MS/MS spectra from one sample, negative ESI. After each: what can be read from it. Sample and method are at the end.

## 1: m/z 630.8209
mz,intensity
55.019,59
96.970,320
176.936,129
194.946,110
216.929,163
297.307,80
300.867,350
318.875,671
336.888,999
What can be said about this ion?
Reads as inorganic or metal-containing ion.

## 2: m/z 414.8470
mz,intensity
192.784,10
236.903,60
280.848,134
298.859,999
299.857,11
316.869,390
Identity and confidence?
Reads as inorganic or metal-containing ion.

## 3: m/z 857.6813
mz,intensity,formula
73.079,112,
78.959,270,O3P-
168.043,715,C4H11NO4P-
276.148,144,C15H20N2O3-•
426.279,151,
541.820,136,
797.663,999,
Best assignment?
Composition C48H94N2O8P-; not identified further. Class: Sphingolipids.

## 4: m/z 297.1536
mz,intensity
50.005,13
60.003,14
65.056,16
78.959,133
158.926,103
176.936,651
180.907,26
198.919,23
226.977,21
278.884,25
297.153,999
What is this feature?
Reads as inorganic or metal-containing ion.

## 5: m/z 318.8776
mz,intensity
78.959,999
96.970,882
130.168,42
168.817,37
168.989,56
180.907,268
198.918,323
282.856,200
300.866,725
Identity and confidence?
Reads as inorganic or metal-containing ion.

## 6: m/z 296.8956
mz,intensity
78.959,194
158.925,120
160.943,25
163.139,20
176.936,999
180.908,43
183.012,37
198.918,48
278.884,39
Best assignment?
Reads as inorganic or metal-containing ion.

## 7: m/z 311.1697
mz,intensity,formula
54.904,5,
168.989,7,
183.012,32,C8H7O3S-
311.169,999,C17H27O3S- precursor
Best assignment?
Likely C11-LAS, CCCCCCC(CCCC)c1ccc(S(=O)(=O)O)cc1 or a close isomer (C17H28O3S, [M-H]-). Class: Benzene and substituted derivatives.
Possible structures for C17H28O3S [M-H]- (probability): C11-LAS, CCCCCCC(CCCC)c1ccc(S(=O)(=O)O)cc1 (0.35); 4-undecan-3-ylbenzenesulfonic acid, CCCCCCCCC(CC)c1ccc(S(=O)(=O)O)cc1 (0.13); 4-undecylbenzenesulfonic acid, CCCCCCCCCCCc1ccc(S(=O)(=O)O)cc1 (0.04); not listed (0.48)

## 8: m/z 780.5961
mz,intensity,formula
65.051,37,
88.914,32,
96.970,81,H2O4P-
104.891,39,
105.086,33,
244.084,50,
305.249,999,C20H33O2-
305.325,35,
333.281,49,C22H37O2-
632.881,43,
780.596,60,C45H83NO7P- precursor
Identity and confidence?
Ion C45H83NO7P-, likely [M-H]- of C45H84NO7P; structure open. A better scan would help confirm this.

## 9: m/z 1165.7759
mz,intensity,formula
95.931,36,
147.150,37,
152.996,999,C3H6O5P-
255.234,581,C16H31O2-
281.249,313,C18H33O2-
391.227,67,
409.238,58,
421.481,45,
435.253,223,
665.371,38,
673.483,76,C37H70O8P-
679.857,43,
1165.776,347,C61H115O16P2- precursor
What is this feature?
Ion C61H115O16P2-, likely [M-H]- of C61H116O16P2; structure open. Class: Glycerophospholipids.
Possible structures for C61H116O16P2 [M-H]- (probability): CCCCCCCCC=CCCCCCCCC(=O)OCC(O)COP(=O)(O)OCC(O)COP(=O)(O)OCC(COC(=O)CCCCCCCCCCCCCCC)OC(=O)CCCCCCCC=CCCCCCCCC (0.08); CCCCCCCCC=CCCCCCCCC(=O)OCC(O)COP(=O)(O)OCC(O)COP(=O)(O)OCC(COC(=O)CCCCCCCC=CCCCCCCCC)OC(=O)CCCCCCCCCCCCCCC (0.05); not listed (0.87)

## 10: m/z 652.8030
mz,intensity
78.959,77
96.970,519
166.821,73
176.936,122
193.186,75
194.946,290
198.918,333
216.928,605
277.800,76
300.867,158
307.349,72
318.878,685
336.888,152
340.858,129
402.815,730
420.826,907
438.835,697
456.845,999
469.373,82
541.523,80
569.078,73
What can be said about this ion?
Reads as inorganic or metal-containing ion.

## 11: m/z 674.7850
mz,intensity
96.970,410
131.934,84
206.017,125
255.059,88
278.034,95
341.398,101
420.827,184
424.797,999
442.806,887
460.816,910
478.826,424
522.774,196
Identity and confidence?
Reads as inorganic or metal-containing ion.

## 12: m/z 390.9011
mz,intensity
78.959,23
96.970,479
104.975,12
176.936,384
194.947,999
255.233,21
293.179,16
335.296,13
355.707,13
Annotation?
Reads as inorganic or metal-containing ion.

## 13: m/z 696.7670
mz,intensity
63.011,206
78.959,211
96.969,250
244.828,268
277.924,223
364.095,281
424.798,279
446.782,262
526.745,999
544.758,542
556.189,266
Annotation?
Reads as inorganic or metal-containing ion.

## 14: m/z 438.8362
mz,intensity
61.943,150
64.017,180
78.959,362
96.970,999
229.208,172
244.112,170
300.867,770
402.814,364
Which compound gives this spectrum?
Reads as inorganic or metal-containing ion.

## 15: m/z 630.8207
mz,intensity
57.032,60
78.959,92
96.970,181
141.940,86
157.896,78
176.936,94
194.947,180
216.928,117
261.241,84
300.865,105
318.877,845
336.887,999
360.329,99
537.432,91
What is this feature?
Reads as inorganic or metal-containing ion.

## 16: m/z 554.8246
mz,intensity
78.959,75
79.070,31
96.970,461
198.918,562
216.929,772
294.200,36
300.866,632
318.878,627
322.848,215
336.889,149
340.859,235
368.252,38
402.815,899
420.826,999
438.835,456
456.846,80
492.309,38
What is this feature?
Reads as inorganic or metal-containing ion.

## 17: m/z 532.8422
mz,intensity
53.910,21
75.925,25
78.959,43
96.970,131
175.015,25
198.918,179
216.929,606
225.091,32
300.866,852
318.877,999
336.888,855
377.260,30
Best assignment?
Reads as inorganic or metal-containing ion.

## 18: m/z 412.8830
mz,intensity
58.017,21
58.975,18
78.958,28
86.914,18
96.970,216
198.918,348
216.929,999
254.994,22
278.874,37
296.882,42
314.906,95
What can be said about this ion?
Reads as inorganic or metal-containing ion.

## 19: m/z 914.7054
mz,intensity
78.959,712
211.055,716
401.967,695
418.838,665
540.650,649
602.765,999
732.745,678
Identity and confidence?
Best ion formula, uncertain: C55H97NO7P-.

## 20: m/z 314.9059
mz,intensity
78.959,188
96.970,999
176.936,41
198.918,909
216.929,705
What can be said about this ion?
Reads as inorganic or metal-containing ion.

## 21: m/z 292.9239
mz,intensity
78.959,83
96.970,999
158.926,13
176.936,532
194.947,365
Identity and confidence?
Reads as inorganic or metal-containing ion.

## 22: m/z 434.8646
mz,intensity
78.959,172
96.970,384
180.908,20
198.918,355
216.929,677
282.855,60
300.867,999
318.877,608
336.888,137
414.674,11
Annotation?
Reads as inorganic or metal-containing ion.

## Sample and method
Sample origin: Homo sapiens
MS platform: Thermo Q Exactive Orbitrap
Study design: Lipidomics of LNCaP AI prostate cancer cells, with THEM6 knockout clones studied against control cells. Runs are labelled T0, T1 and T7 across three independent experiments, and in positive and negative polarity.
Extract: butanol-methanol (1:1)
Strain: LNCaP AI
Material: LNCaP AI cells
Method: negative polarity, reversed-phase C18
Sample metadata: chromatography: Reversed phase; Acquity CSH C18 (100 x 2.1mm, 1.7um)
Project: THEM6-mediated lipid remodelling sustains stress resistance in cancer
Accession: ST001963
